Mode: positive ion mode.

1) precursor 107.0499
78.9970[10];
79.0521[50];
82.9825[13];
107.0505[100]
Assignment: Ion formula probably C7H7O+. RT 1.1 min.

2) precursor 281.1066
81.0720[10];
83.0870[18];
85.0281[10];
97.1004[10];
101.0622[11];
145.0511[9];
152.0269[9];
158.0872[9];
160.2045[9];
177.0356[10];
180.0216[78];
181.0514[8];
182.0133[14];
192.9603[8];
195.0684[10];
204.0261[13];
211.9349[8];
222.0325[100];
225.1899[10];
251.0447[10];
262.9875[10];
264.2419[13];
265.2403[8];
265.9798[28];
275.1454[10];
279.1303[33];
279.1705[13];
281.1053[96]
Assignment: Neutral losses: C3H9N to 222.0325. Small ions: 97.1004 C7H13+, 83.0870 C6H11+. No confident formula. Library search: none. RT 2.3 min.

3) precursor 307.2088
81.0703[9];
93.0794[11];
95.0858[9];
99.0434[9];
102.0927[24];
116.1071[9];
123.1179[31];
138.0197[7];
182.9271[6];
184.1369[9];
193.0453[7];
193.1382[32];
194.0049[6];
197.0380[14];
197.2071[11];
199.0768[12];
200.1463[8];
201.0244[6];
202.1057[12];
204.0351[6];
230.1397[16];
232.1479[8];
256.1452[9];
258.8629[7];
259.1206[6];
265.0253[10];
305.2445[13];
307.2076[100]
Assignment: Small ions: 123.1179 C9H15+, 81.0703 C6H9+. No confident formula. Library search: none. RT 2.5 min.

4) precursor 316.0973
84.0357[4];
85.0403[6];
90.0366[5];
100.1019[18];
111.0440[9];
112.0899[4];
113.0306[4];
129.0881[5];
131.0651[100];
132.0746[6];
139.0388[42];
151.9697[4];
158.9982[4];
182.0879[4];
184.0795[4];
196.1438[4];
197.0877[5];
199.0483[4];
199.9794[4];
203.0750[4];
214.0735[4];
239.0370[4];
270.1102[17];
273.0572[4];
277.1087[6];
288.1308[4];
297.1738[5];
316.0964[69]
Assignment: Small ions: 85.0403 C3H5N2O+. Candidate ion formulas, none certain: C12H18N3O5S+ (78% of fragment height). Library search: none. RT 2.7 min.

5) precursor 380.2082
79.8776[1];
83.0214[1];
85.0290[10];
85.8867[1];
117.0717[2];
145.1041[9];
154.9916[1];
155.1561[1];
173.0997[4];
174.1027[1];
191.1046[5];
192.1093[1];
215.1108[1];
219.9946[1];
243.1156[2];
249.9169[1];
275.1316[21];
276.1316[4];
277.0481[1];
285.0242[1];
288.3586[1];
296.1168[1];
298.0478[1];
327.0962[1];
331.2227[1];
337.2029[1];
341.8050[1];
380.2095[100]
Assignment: Composition C20H30NO6+; not identified further. This scan alone may not settle the call. Confidence 0.92. RT 2.9 min.
Assigned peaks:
380.2095: precursor
337.2029: C19H29O5+ (loss of HNCO)
296.1168: C14H18NO6+ (loss of C6H12)
117.0717: C9H9+
85.0290: C4H5O2+

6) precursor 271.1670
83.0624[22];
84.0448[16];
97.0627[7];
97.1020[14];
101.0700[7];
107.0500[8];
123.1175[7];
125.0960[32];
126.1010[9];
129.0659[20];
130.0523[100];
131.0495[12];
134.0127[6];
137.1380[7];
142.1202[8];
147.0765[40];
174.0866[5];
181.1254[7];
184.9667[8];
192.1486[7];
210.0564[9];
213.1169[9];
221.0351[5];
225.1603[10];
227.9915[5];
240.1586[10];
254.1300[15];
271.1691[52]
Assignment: C13H23N2O4+; most likely C13H22N2O4 as [M+H]+. No structure assigned. Likely class: Carboxylic acids and derivatives. Confidence 0.90. RT 2.9 min.
Assigned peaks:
271.1691: precursor
225.1603: C12H21N2O2+ (loss of CH2O2)
147.0765: C5H11N2O3+
131.0495: C9H7O+
129.0659: C5H9N2O2+
125.0960: C8H13O+
123.1175: C9H15+
107.0500: C7H7O+
97.1020: C7H13+
84.0448: C4H6NO+

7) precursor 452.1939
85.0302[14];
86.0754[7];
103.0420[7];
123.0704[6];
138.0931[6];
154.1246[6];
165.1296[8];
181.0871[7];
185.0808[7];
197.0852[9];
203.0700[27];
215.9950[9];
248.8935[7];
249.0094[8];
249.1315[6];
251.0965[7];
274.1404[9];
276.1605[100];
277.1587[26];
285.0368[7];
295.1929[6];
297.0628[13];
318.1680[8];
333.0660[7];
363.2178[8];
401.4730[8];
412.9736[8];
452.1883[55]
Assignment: Neutral losses: C6H8O6 to 276.1605. Small ions: 165.1296 C11H17O+, 154.1246 C9H16NO+, 138.0931 C8H12NO+, 85.0302 C4H5O2+. No confident formula. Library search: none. RT 3.2 min.

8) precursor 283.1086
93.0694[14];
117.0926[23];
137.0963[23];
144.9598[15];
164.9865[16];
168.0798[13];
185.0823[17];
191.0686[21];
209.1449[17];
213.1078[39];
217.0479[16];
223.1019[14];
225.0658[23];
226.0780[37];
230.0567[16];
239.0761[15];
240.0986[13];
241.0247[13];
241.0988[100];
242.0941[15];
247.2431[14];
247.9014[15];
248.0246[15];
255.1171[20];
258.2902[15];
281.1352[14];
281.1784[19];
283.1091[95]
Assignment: C16H15N2O3+; most likely C16H14N2O3 as [M+H]+. No structure assigned. RT 3.3 min.

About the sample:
Species: Homo sapiens
Acquired on: maXis 4G
Preparation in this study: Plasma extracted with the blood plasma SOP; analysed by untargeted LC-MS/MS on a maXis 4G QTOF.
This injection: material: blood plasma; clinical group: healthy
Title: Nobel twin study blood plasma
MassIVE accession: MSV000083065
